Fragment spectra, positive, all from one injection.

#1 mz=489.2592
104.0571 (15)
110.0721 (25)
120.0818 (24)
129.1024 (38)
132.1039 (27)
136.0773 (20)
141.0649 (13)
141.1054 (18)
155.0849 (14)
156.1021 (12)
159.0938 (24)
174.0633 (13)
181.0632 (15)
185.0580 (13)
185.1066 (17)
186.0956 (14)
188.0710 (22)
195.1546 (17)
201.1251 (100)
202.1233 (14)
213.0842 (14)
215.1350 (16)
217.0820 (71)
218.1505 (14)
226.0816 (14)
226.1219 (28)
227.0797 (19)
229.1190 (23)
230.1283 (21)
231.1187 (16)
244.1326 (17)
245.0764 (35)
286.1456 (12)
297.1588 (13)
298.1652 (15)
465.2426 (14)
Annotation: Fragments with one fitting formula: 120.0818 C8H10N+. Possible markers: 120.0818 (phenylalanine immonium). tR 3.5 min.

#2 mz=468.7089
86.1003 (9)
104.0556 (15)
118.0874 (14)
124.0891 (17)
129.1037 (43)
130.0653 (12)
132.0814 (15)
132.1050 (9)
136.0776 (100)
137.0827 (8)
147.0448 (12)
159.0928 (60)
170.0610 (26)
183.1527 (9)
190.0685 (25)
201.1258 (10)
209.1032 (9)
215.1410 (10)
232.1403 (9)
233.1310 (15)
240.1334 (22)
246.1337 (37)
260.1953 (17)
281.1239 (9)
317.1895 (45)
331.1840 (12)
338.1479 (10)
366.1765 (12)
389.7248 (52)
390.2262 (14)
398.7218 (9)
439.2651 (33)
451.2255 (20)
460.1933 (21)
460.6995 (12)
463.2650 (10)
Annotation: Fragments with one fitting formula: 132.0814 C9H10N+, 130.0653 C9H8N+, 129.1037 C6H13N2O+, 118.0874 C5H12NO2+. tR 3.5 min.

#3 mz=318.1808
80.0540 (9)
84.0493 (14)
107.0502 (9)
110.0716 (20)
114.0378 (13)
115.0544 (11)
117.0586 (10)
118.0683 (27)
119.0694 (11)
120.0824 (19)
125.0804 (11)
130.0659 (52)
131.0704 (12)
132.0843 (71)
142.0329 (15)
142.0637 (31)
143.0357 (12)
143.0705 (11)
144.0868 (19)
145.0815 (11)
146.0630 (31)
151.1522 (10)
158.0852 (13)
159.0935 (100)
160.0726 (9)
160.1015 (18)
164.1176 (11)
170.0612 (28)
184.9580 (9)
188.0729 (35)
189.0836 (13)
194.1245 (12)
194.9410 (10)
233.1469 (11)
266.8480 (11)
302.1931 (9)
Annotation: The ion is C17H24N3O3+. Some main peaks are unassigned, so the spectrum may be mixed. tR 3.5 min.

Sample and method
Organism or sample type: Homo sapiens
Instrument: maXis
Study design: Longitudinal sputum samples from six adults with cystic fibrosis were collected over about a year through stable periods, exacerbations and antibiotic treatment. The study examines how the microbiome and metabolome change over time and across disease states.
Extract: ethyl acetate and methanol
Material: sputum
Method: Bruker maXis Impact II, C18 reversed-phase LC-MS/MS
Clinical group: cystic fibrosis
Dataset: Longitudinal CF Sputum Samples
Accession: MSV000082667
